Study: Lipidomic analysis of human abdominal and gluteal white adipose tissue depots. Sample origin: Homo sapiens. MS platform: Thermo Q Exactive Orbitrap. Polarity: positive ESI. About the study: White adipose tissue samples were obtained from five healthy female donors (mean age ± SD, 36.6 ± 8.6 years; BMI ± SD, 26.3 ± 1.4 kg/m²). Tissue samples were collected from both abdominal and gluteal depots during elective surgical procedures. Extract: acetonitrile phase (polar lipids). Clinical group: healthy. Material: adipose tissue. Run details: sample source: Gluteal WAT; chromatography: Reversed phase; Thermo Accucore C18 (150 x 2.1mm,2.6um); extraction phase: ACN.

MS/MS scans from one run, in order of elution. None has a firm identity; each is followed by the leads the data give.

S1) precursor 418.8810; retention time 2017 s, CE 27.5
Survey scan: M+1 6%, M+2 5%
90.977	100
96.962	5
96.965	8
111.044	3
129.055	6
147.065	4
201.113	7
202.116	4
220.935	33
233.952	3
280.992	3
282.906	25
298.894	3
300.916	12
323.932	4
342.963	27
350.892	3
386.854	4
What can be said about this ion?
Likely inorganic or metal-containing ion.

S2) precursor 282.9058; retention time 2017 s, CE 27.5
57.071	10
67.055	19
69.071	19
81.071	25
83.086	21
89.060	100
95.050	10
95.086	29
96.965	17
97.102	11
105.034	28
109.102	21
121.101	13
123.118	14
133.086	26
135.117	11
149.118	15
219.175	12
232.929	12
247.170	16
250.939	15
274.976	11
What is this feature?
Fragments with one fitting formula: 81.071 C6H9+. The spectrum may be mixed.

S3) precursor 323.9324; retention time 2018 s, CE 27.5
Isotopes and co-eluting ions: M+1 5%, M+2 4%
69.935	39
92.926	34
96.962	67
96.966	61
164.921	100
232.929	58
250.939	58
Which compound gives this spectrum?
Likely inorganic or metal-containing ion.

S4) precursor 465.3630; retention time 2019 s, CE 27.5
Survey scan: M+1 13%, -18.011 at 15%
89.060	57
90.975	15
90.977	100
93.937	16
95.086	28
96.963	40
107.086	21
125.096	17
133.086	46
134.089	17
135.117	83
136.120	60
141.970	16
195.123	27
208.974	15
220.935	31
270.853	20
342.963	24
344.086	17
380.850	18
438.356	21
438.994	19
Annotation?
Fragments with one fitting formula: 135.117 C10H15+, 133.086 C6H13O3+, 125.096 C8H13O+, 107.086 C8H11+, 95.086 C7H11+, 89.060 C4H9O2+.

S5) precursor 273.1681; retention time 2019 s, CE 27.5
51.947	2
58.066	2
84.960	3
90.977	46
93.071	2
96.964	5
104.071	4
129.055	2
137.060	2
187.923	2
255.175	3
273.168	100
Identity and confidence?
Likely inorganic or metal-containing ion. This scan alone may not settle the call. The spectrum may be mixed.

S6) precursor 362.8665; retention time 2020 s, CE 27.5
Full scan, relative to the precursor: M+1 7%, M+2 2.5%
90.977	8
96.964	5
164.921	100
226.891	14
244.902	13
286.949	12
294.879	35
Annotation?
Likely inorganic or metal-containing ion.

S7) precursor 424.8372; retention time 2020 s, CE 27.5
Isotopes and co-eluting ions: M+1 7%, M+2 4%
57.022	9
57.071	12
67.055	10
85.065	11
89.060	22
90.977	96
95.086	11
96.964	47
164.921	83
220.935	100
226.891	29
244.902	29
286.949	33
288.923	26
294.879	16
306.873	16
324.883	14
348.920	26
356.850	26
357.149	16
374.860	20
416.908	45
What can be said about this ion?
Likely inorganic or metal-containing ion.

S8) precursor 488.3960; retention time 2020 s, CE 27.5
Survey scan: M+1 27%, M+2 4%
57.071	42	C4H9+
67.055	7	C5H7+
79.891	5
90.977	17
95.086	17	C7H11+
96.965	22
109.102	12	C8H13+
127.112	55	C8H15O+
127.907	6
129.025	6
145.123	22	C8H17O2+
164.921	14
205.180	9	C11H25O3+
215.129	15	C11H19O4+
250.085	5
294.878	12
308.053	6
313.275	13	C19H37O3+
327.254	100	C19H35O4+
379.885	6
471.686	7
What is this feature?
Best ion formula, uncertain: C27H54NO6+.

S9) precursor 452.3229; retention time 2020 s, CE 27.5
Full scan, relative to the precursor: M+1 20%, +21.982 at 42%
89.060	69	C4H9O2+
90.977	10
96.106	9
96.964	38
103.039	9	C4H7O3+
107.071	25	C4H11O3+
107.968	10
133.086	14	C6H13O3+
145.122	77	C8H17O2+
149.118	16	C7H17O3+
155.015	10
155.070	100	C8H11O3+
163.133	88	C8H19O3+
217.107	23	C10H17O5+
261.134	11
268.286	9
317.198	17
370.834	10
431.416	10
Which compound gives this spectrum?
[M+NH4]+ of C22H42O8, probably Bis[2-(2-butoxyethoxy)ethyl] hexandioate, CCCCOCCOCCOC(=O)CCCCC(=O)OCCOCCOCCCC.
Structure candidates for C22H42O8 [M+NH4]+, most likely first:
- Bis[2-(2-butoxyethoxy)ethyl] hexandioate, CCCCOCCOCCOC(=O)CCCCC(=O)OCCOCCOCCCC (75%)
- not listed (25%)

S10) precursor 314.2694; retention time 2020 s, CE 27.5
57.071	49	C4H9+
69.071	30	C5H9+
71.086	24	C5H11+
81.071	41	C6H9+
83.086	23	C6H11+
87.045	22	C4H7O2+
91.055	77	C7H7+
92.058	32
95.086	75	C7H11+
96.962	48
96.965	45
97.102	34	C7H13+
103.040	36	C4H7O3+
107.086	47	C8H11+
109.102	53	C8H13+
123.117	48	C9H15+
133.086	32
149.024	24
153.091	29	C9H13O2+
251.084	22
261.222	37	C18H29O+
279.232	100	C18H31O2+
What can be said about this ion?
C18H36NO3+; most likely C18H32O3 as [M+NH4]+. No structure assigned. The spectrum may be mixed.

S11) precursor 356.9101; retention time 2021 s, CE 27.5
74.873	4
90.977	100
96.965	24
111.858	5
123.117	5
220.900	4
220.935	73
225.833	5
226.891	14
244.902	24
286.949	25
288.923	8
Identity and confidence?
Likely inorganic or metal-containing ion. This scan alone may not settle the call. The spectrum may be mixed.

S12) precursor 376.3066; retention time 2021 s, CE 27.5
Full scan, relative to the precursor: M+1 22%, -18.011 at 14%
50.968	17
83.086	35	C6H11+
89.060	34
90.977	29
95.086	28	C7H11+
96.962	31
96.965	32
107.086	27	C8H11+
109.102	25	C8H13+
121.102	33	C9H13+
123.107	15
135.117	100	C10H15+
151.097	66	C6H15O4+
178.197	20
191.180	41	C14H23+
232.930	18
248.796	15
268.885	16
288.291	19	C17H38NO2+
300.055	17
333.202	16
338.910	18
Identity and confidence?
Best ion formula, uncertain: C20H42NO5+.
Structure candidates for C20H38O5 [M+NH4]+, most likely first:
- 13,14-dihydro Prostaglandin F1-alpha, CCCCCC(O)CCC1C(O)CC(O)C1CCCCCCC(=O)O (14%)
- CCCCCC(O)CCC1C(CCCCCCC(=O)O)CC(O)C1O (6%)
- 9,12,13-trihydroxy-2,9-dimethyloctadec-10-enoic acid, CCCCCC(O)C(O)C=CC(C)(O)CCCCCCC(C)C(=O)O (3%)
- not listed (77%)

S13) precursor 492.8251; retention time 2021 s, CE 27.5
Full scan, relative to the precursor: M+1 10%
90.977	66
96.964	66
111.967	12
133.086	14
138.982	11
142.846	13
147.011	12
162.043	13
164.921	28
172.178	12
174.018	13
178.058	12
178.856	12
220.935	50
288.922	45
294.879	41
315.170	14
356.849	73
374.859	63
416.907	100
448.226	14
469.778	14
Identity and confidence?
Likely inorganic or metal-containing ion.

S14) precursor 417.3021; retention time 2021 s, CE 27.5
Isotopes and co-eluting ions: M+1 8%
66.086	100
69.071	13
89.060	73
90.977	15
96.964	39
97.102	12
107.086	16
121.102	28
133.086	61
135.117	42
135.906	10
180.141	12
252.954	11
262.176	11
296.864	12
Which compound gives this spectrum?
Fragments with one fitting formula: 135.117 C10H15+, 133.086 C6H13O3+, 121.102 C9H13+, 107.086 C8H11+, 97.102 C7H13+, 89.060 C4H9O2+, 69.071 C5H9+.

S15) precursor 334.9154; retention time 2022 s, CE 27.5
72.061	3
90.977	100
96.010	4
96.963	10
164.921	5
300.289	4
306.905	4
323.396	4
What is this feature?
Likely inorganic or metal-containing ion. The spectrum may be mixed.

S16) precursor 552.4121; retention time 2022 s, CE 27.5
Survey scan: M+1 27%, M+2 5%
57.071	6	C4H9+
69.071	7	C5H9+
83.086	14	C6H11+
89.060	57	C4H9O2+
93.071	6	C7H9+
95.086	18	C7H11+
96.965	8
107.071	4	C4H11O3+
107.086	19	C8H11+
109.102	7	C8H13+
121.102	23	C9H13+
133.086	64	C6H13O3+
135.117	100	C10H15+
149.118	9	C7H17O3+
149.133	10	C11H17+
151.097	10	C6H15O4+
153.128	10	C10H17O+
177.113	12	C8H17O4+
191.180	25	C14H23+
195.123	16	C8H19O5+
239.149	16	C10H23O6+
283.176	7	C12H27O7+
Which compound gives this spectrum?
Best ion formula, uncertain: C28H58NO9+.

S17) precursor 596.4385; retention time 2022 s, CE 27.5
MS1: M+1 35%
69.071	7	C5H9+
83.086	17	C6H11+
89.060	59	C4H9O2+
93.070	8	C7H9+
95.086	11	C7H11+
96.964	6
107.071	6	C4H11O3+
107.086	19	C8H11+
109.102	10	C8H13+
121.102	18	C9H13+
133.086	61	C6H13O3+
135.117	100	C10H15+
149.117	9	C7H17O3+
149.133	13	C11H17+
151.097	5	C6H15O4+
153.128	5	C10H17O+
177.112	15	C8H17O4+
191.180	21	C14H23+
195.123	12	C8H19O5+
209.190	5	C14H25O+
239.149	16	C10H23O6+
283.176	9	C12H27O7+
What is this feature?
Best ion formula, uncertain: C30H62NO10+.

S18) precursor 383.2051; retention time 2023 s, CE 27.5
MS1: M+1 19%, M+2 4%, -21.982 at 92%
56.967	1
57.071	2	C4H9+
71.086	1	C5H11+
73.909	1
81.071	2	C6H9+
83.901	1
84.024	1
95.086	2	C7H11+
96.965	6
107.993	1
109.102	1	C8H13+
164.921	10
217.178	1
267.121	5	C12H20NaO5+
281.137	5	C13H22NaO5+
327.142	18	C14H24NaO7+
355.088	2
383.205	100	C18H32NaO7+ (precursor)
Annotation?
[M+Na]+ of C18H32O7, probably Tributyl citrate, CCCCOC(=O)CC(O)(CC(=O)OCCCC)C(=O)OCCCC.
Structure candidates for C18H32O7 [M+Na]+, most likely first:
- Tributyl citrate, CCCCOC(=O)CC(O)(CC(=O)OCCCC)C(=O)OCCCC (83%)
- tris(2-methylpropyl) 2-hydroxypropane-1,2,3-tricarboxylate, CC(C)COC(=O)CC(O)(CC(=O)OCC(C)C)C(=O)OCC(C)C (6%)
- not listed (11%)

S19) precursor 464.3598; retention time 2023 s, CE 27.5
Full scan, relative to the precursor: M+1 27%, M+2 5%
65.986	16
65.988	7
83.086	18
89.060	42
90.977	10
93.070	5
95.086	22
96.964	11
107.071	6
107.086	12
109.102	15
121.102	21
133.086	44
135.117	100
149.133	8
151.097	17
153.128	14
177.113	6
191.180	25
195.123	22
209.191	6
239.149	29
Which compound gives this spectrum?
Formula candidates: C24H50NO7+ (85% of fragment height). The first would be C24H46O7 as [M+NH4]+. Assuming C24H50NO7+: main product ions: 239.149 C10H23O6+, 209.191 C14H25O+, 195.123 C8H19O5+, 191.180 C14H23+, 153.128 C10H17O+, 151.097 C6H15O4+, 149.133 C11H17+, 135.117 C10H15+, 121.102 C9H13+, 109.102 C8H13+, 107.086 C8H11+, 107.071 C4H11O3+, 95.086 C7H11+, 93.070 C7H9+, 83.086 C6H11+.

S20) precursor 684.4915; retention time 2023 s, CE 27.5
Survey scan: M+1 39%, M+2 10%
69.071	7	C5H9+
83.086	12	C6H11+
89.060	71	C4H9O2+
93.071	9	C7H9+
95.086	8	C7H11+
96.964	12
97.102	6	C7H13+
107.086	23	C8H11+
109.101	6	C8H13+
119.086	5	C9H11+
121.102	24	C9H13+
133.086	68	C6H13O3+
135.117	100	C10H15+
149.117	11	C7H17O3+
149.133	11	C11H17+
153.128	5	C10H17O+
177.113	16	C8H17O4+
191.180	21	C14H23+
195.123	10	C8H19O5+
239.150	11	C10H23O6+
283.176	9	C12H27O7+
350.893	7
Best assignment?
Best ion formula, uncertain: C34H70NO12+.
Structure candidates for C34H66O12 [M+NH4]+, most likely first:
- CC(C)CC(C)(C#CC(C)(CC(C)C)OCCOCCOCCOCCOCCO)OCCOCCOCCOCCOCCO (21%)
- not listed (79%)

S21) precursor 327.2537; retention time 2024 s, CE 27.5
57.071	59	C4H9+
67.055	20	C5H7+
69.071	20	C5H9+
81.071	24	C6H9+
83.086	24	C6H11+
89.060	34
95.086	27	C7H11+
96.964	17
97.102	15	C7H13+
98.985	100
109.102	33	C8H13+
111.117	12	C8H15+
123.117	11	C9H15+
127.112	24	C8H15O+
133.086	21
149.118	10	C7H17O3+
153.070	9
159.042	27
174.993	17
225.221	10	C15H29O+
233.037	16
327.253	19	C19H35O4+ (precursor)
What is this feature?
Best ion formula, uncertain: C19H35O4+. Possibly formed in the source. The spectrum may be mixed.

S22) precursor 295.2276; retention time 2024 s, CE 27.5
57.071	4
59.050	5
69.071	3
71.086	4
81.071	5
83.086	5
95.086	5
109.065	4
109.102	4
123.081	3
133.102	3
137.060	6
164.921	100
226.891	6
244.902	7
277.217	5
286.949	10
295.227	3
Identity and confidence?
C18H31O3+; most likely C18H30O3 as [M+H]+. No structure assigned. Much of the strong signal is not assigned to this ion. The spectrum may be mixed.
